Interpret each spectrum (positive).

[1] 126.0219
(126.0220 100.00) (precursor)
(108.0117 47.49) (C2H6NO2S+ (H2O lost))
(108.9957 1.85)
Annotation: Composition C2H8NO3S+; not identified further. Likely class: Organic sulfonic acids and derivatives. Possibly formed in the source. tR 611 s. Energy setting: 30.

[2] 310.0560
(190.0142 100.00) (C4H9NNaO4S+)
(274.0351 51.46)
(148.0037 51.37) (C2H7NNaO3S+)
(226.0141 41.09)
(143.0313 6.40) (C4H8NaO4+)
(256.0245 5.04)
(149.0207 3.03)
(194.0784 2.53)
(185.0419 2.44)
(208.0123 2.19)
Annotation: Likely formula C8H17NO8S ([M+Na]+, ion C8H17NNaO8S+). tR 612 s. Energy setting: 30.
Possible structures for C8H17NO8S [M+Na]+ (probability): O=CC(NCCS(=O)(=O)O)C(O)C(O)C(O)CO (in silico): 0.18 | other: 0.82

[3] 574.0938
(136.0617 100.00) (C5H6N5+)
(428.0359 12.98)
(348.0697 12.37)
(97.0288 11.46) (C5H5O2+)
(232.0826 5.01)
Annotation: Likely formula C16H25N5O14P2 ([M+H]+, ion C16H26N5O14P2+). Likely class: Purine nucleotides. tR 613 s. Energy setting: 30.
Possible structures for C16H25N5O14P2 [M+H]+ (probability): CC1OC(OP(=O)(O)OP(=O)(O)OCC2OC(n3cnc4c(N)ncnc43)C(O)C2O)C(O)C(O)C1O: 0.17 | CC(OP(=O)(OCC1OC(n2cnc3c(N)ncnc32)C(O)C1O)OP(=O)(O)O)C(O)C(O)C(O)C=O: 0.04 | other: 0.79

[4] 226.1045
(167.0313 100.00) (C6H8NaO4+ (C3H9N lost))
(209.1842 28.47)
(96.0812 16.65) (C6H10N+)
(97.0844 12.63)
(226.1059 10.97) (precursor)
(107.0106 7.28) (C4H4NaO2+)
(140.1260 5.26)
(113.1076 4.75)
(143.9947 4.36)
(102.9685 4.28)
(120.9789 4.05)
(208.0574 3.66)
(139.1229 3.35)
(166.1418 2.62)
(87.0921 2.57)
(162.0050 2.24)
(100.1123 2.20)
Annotation: [M+Na]+ of C9H17NO4; best candidate, uncertain: Acetylcarnitine, CC(=O)OC(CC(=O)O)C[N+](C)(C)C. tR 614 s. Energy setting: 30.
Possible structures (probability): Acetylcarnitine, CC(=O)OC(CC(=O)O)C[N+](C)(C)C as [M+Na]+: 0.66 | (2-acetyloxy-1-carboxypropyl)-trimethylazanium, CC(=O)OC(C)C(C(=O)[O-])[N+](C)(C)C as [M+Na]+: 0.04 | other: 0.30

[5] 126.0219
(126.0220 100.00) (precursor)
(108.0116 52.25) (C2H6NO2S+ (H2O lost))
(108.9957 1.77)
(109.0762 1.19)
Annotation: Likely Taurine, NCCS(=O)(=O)O or a close isomer (C2H7NO3S, [M+H]+). Likely class: Organic sulfonic acids and derivatives. tR 615 s. Energy setting: 30.
Possible structures for C2H7NO3S [M+H]+ (probability): Taurine, NCCS(=O)(=O)O: 0.47 | other: 0.53

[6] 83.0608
(83.0609 100.00) (precursor)
(56.0502 2.88) (C3H6N+ (HCN lost))
(55.0298 0.63) (C2H3N2+ (C2H4 lost))
Annotation: Ion formula probably C4H7N2+. Likely class: Azoles. tR 617 s. Energy setting: 30.
Possible structures for C4H6N2 [M+H]+ (probability): Fomepizole, Cc1cn[nH]c1: 0.32 | 4-methylimidazole, Cc1cnc[nH]1: 0.12 | 1-Methylimidazole, Cn1ccnc1: 0.04 | 2-Methylimidazole, Cc1ncc[nH]1: 0.04 | other: 0.48

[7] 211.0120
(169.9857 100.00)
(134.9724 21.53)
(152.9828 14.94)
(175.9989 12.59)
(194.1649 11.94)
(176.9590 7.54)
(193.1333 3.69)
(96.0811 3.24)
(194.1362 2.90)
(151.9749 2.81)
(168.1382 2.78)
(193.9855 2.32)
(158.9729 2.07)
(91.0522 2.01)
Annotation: Likely inorganic or metal-containing ion. tR 617 s. Energy setting: 30.

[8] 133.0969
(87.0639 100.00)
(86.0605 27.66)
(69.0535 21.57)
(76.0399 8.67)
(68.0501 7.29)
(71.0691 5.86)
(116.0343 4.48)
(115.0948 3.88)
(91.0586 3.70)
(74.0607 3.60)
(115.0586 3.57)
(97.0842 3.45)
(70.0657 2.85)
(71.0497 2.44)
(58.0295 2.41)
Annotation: Likely formula C5H12N2O2 ([M+H]+, ion C5H13N2O2+). The spectrum may be mixed. tR 618 s. Energy setting: 30.

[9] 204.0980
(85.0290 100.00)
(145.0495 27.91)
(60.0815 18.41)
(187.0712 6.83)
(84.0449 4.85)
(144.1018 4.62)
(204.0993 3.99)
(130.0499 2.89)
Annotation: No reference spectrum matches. Formula candidates: C7H14N3O4+, score 0.92. If right, neutral C7H13N3O4, [M+H]+. Under C7H14N3O4+: main product ions: 187.0712 C7H11N2O4+, 145.0495 C6H9O4+, 85.0290 C4H5O2+, 84.0449 C4H6NO+, 60.0815 C3H10N+. The spectrum may be mixed. tR 619 s. Energy setting: 30.

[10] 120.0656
(102.0917 100.00)
(74.0606 60.11) (C3H8NO+ (CH2O2 lost))
(56.0501 36.39) (C3H6N+ (CH2O2 + H2O lost))
(102.0553 14.05) (C4H8NO2+ (H2O lost))
(120.0657 4.97) (precursor)
(84.0449 4.90) (C4H6NO+ (2 H2O lost))
(59.0737 3.85)
(57.0341 2.91)
(58.0658 2.36)
Annotation: Likely threonine, CC(O)C(N)C(=O)O (C4H9NO3, [M+H]+). Likely class: Carboxylic acids and derivatives. tR 620 s. Energy setting: 30.
Possible structures for C4H9NO3 [M+H]+ (probability): threonine, CC(O)C(N)C(=O)O: 0.81 | other: 0.19

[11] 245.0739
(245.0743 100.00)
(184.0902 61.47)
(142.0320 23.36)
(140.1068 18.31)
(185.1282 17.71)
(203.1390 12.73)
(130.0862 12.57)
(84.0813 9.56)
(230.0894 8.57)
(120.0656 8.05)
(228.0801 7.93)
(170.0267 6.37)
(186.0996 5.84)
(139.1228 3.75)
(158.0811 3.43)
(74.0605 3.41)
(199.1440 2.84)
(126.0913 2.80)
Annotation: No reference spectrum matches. No formula scored well. Fragments with one fitting formula: 120.0656 C4H10NO3+, 74.0605 C3H8NO+. The spectrum may be mixed. tR 620 s. Energy setting: 30.

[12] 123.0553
(123.0554 100.00) (precursor)
(80.0500 14.60) (C5H6N+ (HNCO lost))
(106.0290 8.42) (C6H4NO+ (NH3 lost))
(96.0448 3.84) (C5H6NO+ (HCN lost))
(78.0344 2.23) (C5H4N+ (CH3NO lost))
Annotation: Likely Nicotinamide, NC(=O)c1cccnc1 or a close isomer (C6H6N2O, [M+H]+). Likely class: Pyridines and derivatives. tR 622 s. Energy setting: 30.
Possible structures for C6H6N2O [M+H]+ (probability): Nicotinamide, NC(=O)c1cccnc1: 0.45 | other: 0.55

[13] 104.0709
(60.0815 100.00) (C3H10N+ (CO2 lost))
(104.0709 13.56) (precursor)
(58.0658 11.39) (C3H8N+ (CH2O2 lost))
(86.0605 6.41) (C4H8NO+ (H2O lost))
(59.0736 3.88)
Annotation: Likely formula C4H9NO2 ([M+H]+, ion C4H10NO2+). tR 623 s. Energy setting: 30.

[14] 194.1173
(194.1175 100.00) (precursor)
(135.0440 25.73) (C8H7O2+ (C3H9N lost))
(58.0658 10.04) (C3H8N+)
(176.0704 2.62)
(150.1122 0.74)
Annotation: [M]+ of C11H16NO2; best candidate, uncertain: (4-carboxyphenyl)methyl-trimethylazanium, C[N+](C)(C)Cc1ccc(C(=O)O)cc1. tR 623 s. Energy setting: 30.
Possible structures for C11H16NO2 [M]+ (probability): (4-carboxyphenyl)methyl-trimethylazanium, C[N+](C)(C)Cc1ccc(C(=O)O)cc1: 0.57 | (3-carboxyphenyl)methyl-trimethylazanium, C[N+](C)(C)Cc1cccc(C(=O)O)c1: 0.06 | other: 0.37

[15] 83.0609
(83.0609 100.00) (precursor)
(56.0501 3.12) (C3H6N+ (HCN lost))
(55.0297 0.71) (C2H3N2+ (C2H4 lost))
Annotation: Ion formula probably C4H7N2+. Likely class: Azoles. tR 624 s. Energy setting: 30.
Possible structures for C4H6N2 [M+H]+ (probability): Fomepizole, Cc1cn[nH]c1: 0.32 | 4-methylimidazole, Cc1cnc[nH]1: 0.12 | 1-Methylimidazole, Cn1ccnc1: 0.04 | 2-Methylimidazole, Cc1ncc[nH]1: 0.04 | other: 0.48

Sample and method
Source: Mus musculus
Mass spectrometer: Thermo Q Exactive HF-X Orbitrap
Extract: acetonitrile/methanol/water 4/4/2
Genotype: hepatic Pptc7 knockout
Method: HILIC positive mode
Treatment: fasting 18 h
Material: Liver
Study: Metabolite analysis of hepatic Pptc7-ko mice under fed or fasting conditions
